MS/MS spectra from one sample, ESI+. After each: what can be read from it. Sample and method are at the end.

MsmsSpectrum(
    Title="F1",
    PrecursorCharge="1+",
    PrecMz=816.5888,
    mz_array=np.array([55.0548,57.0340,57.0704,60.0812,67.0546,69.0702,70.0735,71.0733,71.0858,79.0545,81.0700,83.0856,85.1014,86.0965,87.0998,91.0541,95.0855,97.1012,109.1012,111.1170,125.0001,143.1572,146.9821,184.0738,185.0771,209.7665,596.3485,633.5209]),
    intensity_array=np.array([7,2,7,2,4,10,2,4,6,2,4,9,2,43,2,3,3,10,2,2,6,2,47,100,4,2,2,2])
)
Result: Best ion formula, uncertain: C46H84NNaO7P+. Class: Glycerophospholipids. Elutes at 412 s.
Peak assignments: 55.0548 = C4H7+; 57.0704 = C4H9+; 69.0702 = C5H9+; 71.0858 = C5H11+; 83.0856 = C6H11+; 86.0965 = C5H12N+; 97.1012 = C7H13+; 146.9821 = C2H5NaO4P+

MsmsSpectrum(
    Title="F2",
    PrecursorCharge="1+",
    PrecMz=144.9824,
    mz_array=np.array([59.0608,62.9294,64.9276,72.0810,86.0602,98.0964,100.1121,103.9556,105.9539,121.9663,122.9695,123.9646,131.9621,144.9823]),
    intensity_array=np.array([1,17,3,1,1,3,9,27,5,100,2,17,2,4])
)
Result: Reads as inorganic or metal-containing ion. Elutes at 414 s.

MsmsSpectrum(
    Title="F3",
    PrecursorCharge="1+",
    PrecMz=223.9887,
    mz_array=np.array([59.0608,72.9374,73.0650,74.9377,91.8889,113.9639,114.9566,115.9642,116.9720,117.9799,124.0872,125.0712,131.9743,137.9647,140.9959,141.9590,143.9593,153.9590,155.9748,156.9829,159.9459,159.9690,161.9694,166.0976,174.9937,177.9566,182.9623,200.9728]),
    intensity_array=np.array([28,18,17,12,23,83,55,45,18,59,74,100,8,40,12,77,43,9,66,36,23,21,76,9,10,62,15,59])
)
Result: Reads as inorganic or metal-containing ion. Elutes at 416 s.

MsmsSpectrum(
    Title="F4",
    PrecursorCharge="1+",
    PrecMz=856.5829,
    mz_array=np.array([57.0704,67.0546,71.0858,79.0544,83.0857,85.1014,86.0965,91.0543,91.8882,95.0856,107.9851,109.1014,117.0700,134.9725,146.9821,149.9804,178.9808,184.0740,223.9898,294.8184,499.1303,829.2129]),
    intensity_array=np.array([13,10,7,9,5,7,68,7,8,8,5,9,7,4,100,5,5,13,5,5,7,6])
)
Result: Probably PC 40:6, C48H84NO8P, as [M+Na]+. Elutes at 416 s.
Peak assignments: 57.0704 = C4H9+; 67.0546 = C5H7+; 71.0858 = C5H11+; 79.0544 = C6H7+; 83.0857 = C6H11+; 85.1014 = C6H13+; 86.0965 = C5H12N+; 91.0543 = C7H7+; 95.0856 = C7H11+; 107.9851 = CH3NO3P+; 109.1014 = C8H13+; 117.0700 = C9H9+; 146.9821 = C2H5NaO4P+; 149.9804 = C4HNNaO4+

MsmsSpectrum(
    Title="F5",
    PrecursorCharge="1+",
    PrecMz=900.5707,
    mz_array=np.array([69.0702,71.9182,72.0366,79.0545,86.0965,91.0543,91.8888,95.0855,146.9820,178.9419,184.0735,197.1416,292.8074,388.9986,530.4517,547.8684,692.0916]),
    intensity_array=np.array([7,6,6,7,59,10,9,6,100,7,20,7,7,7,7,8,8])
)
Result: Best ion formula, uncertain: C49H84NNaO10P+. This ion alone may not settle the call. Elutes at 421 s.
Peak assignments: 69.0702 = C5H9+; 79.0545 = C6H7+; 86.0965 = C5H12N+; 91.0543 = C7H7+; 95.0855 = C7H11+; 146.9820 = C2H5NaO4P+

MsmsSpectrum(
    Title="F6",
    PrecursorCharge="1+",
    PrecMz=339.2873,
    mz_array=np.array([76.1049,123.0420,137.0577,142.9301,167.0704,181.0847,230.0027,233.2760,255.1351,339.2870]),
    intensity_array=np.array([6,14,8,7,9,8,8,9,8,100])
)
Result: Tentatively the lipid MG O-16:0 (C19H40O3, [M+Na]+). Elutes at 422 s.

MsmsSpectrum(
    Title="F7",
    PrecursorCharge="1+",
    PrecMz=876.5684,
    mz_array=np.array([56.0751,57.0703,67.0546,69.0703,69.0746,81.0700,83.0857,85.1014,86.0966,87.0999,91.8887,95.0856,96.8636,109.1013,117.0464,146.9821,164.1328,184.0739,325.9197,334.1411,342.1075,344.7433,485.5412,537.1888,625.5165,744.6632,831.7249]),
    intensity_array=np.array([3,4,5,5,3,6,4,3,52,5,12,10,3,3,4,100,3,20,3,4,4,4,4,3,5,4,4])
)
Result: No confident match or formula. Elutes at 422 s.

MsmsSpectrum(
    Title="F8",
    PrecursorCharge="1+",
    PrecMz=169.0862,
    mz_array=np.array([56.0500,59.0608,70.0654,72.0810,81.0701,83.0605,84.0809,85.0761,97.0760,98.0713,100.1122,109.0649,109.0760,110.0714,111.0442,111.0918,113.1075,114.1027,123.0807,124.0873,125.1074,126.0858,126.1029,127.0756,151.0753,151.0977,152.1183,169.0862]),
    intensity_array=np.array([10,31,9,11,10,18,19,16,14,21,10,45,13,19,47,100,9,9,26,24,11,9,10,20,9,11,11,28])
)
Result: Losses from the precursor: C2H2O to 127.0756, CH2O2 to 123.0807, C2H4O2 to 109.0649. Elutes at 423 s.

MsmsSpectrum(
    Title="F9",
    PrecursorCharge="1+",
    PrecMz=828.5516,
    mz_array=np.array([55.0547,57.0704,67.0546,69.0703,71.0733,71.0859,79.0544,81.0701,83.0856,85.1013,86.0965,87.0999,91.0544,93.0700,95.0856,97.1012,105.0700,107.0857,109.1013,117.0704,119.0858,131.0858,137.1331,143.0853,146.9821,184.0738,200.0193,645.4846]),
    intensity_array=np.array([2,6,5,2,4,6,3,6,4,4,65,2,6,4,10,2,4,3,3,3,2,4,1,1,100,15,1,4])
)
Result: Probably PC 38:6, C46H80NO8P, as [M+Na]+. Elutes at 423 s.
Peak assignments: 57.0704 = C4H9+; 67.0546 = C5H7+; 71.0859 = C5H11+; 81.0701 = C6H9+; 85.1013 = C6H13+; 86.0965 = C5H12N+; 91.0544 = C7H7+; 93.0700 = C7H9+; 95.0856 = C7H11+; 105.0700 = C8H9+; 131.0858 = C10H11+; 146.9821 = C2H5NaO4P+

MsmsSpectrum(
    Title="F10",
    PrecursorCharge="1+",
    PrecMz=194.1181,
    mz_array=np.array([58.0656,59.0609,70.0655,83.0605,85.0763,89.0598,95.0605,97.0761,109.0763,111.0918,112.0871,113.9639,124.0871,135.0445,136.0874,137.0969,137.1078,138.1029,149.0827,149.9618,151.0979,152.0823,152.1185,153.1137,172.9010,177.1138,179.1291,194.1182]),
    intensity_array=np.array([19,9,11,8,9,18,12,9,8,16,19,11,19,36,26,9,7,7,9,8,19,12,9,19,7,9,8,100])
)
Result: Best ion formula, uncertain: C11H16NO2+. A better scan would help confirm this. Elutes at 425 s.

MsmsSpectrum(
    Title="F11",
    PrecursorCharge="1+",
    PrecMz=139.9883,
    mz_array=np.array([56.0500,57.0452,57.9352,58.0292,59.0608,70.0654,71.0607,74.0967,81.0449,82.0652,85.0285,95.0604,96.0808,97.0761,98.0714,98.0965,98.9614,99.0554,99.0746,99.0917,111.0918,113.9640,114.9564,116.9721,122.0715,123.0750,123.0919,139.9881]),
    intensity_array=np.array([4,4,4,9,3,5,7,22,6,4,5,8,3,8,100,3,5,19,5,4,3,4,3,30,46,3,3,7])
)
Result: No annotation. Elutes at 428 s.

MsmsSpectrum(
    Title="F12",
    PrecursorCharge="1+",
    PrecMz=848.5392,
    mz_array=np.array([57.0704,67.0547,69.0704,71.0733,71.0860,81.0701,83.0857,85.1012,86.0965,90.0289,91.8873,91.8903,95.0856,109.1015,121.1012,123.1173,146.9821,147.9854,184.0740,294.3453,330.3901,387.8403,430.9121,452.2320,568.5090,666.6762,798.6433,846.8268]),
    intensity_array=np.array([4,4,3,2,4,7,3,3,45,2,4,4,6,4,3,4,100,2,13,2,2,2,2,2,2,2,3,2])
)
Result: Best ion formula, uncertain: C45H80NNaO10P+. This ion alone may not settle the call. Elutes at 428 s.
Peak assignments: 57.0704 = C4H9+; 81.0701 = C6H9+; 86.0965 = C5H12N+; 95.0856 = C7H11+; 109.1015 = C8H13+; 146.9821 = C2H5NaO4P+

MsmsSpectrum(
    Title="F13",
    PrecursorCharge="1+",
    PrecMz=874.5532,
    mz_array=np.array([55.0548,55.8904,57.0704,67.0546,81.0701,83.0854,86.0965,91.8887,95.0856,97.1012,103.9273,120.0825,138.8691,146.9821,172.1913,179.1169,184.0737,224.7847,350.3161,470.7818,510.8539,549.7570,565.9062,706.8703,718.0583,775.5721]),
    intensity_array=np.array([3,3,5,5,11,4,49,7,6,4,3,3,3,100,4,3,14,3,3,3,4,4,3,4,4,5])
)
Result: Unassigned. Elutes at 429 s.

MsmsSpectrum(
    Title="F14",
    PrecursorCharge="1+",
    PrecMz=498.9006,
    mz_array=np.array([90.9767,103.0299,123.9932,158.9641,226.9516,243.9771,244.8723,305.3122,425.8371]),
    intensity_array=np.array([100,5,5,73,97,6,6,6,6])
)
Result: Reads as salt cluster ion (C7H3O10F6Na6+). Elutes at 429 s.

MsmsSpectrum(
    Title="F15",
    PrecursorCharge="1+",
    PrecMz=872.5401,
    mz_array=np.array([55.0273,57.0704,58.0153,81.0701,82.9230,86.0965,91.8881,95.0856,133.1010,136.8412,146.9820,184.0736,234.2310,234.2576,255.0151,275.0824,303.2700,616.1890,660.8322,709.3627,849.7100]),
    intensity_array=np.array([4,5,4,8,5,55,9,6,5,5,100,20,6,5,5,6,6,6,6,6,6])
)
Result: Unknown. Elutes at 430 s.

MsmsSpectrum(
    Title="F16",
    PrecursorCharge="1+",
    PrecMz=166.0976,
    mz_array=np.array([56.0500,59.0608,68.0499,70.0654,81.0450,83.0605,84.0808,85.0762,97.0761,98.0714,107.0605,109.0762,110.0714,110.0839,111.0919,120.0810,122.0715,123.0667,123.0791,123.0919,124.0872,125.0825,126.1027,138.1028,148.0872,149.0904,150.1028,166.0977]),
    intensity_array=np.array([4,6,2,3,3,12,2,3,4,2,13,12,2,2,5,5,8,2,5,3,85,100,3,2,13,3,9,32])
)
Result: C8H12N3O+; most likely C8H11N3O as [M+H]+. No structure assigned. Elutes at 431 s.
Possible structures for C8H11N3O [M+H]+ (probability): N-(2,5-dimethylpyrimidin-4-yl)acetamide, CC(=O)Nc1nc(C)ncc1C (in silico) 0.09; CC(=O)Nc1cnc(C)nc1C (in silico) 0.04; CC(=O)Nc1nc(C)cnc1C (in silico) 0.04; none of these 0.83
Peak assignments: 59.0608 = C2H7N2+ (C6H5NO lost); 83.0605 = C4H7N2+ (C4H5NO lost); 107.0605 = C6H7N2+ (C2H5NO lost); 109.0762 = C6H9N2+ (C2H3NO lost); 111.0919 = C6H11N2+ (C2HNO lost); 122.0715 = C6H8N3+ (C2H4O lost); 124.0872 = C6H10N3+ (C2H2O lost); 148.0872 = C8H10N3+ (H2O lost); 166.0977 = precursor

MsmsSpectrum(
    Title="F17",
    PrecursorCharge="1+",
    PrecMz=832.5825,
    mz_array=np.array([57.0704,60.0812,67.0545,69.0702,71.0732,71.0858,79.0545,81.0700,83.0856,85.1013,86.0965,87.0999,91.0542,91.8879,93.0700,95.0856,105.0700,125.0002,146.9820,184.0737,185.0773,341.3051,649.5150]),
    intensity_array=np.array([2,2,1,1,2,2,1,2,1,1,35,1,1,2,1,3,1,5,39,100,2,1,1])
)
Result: Best ion formula, uncertain: C46H84NNaO8P+. Class: Glycerophospholipids. Elutes at 432 s.
Peak assignments: 86.0965 = C5H12N+; 146.9820 = C2H5NaO4P+

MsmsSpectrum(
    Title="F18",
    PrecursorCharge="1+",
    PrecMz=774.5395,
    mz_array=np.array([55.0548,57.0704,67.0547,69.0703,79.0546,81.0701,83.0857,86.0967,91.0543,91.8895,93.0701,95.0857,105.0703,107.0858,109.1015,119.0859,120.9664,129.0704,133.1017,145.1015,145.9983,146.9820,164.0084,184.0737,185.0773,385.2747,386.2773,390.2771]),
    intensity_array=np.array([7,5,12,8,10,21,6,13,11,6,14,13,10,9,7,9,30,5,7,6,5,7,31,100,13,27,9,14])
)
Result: No confident match or formula. Elutes at 432 s.

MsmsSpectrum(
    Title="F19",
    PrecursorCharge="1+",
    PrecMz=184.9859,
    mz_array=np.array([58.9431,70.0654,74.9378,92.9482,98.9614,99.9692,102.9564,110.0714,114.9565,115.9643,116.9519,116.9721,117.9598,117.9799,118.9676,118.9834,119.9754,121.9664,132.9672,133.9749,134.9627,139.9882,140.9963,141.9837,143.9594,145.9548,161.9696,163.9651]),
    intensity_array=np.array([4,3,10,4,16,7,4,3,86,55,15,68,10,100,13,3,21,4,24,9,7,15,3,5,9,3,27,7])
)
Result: Reads as inorganic or metal-containing ion. A better scan would help confirm this. Elutes at 433 s.

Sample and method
Acquired on: Q Exactive
Study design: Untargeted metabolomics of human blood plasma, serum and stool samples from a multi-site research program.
Sample: run type: blank
Project: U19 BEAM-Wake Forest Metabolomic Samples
Keywords: Serum, Plasma, Fecal
